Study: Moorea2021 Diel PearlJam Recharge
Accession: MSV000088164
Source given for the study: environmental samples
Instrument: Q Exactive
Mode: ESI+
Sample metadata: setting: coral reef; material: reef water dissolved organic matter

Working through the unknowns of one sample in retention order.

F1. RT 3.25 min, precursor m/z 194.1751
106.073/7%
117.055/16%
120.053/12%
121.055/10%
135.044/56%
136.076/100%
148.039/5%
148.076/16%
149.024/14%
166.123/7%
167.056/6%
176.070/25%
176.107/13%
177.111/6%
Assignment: Unassigned.

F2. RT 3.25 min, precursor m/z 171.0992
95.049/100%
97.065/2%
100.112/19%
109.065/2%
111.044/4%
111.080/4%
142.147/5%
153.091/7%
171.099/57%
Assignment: Composition C7H16NaO3+; not identified further. This ion alone may not settle the call.

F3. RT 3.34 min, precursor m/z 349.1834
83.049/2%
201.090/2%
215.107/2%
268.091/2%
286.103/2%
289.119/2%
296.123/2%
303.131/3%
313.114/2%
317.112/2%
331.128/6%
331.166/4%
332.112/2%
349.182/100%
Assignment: Composition C14H30NaO8+; not identified further. This ion alone may not settle the call.
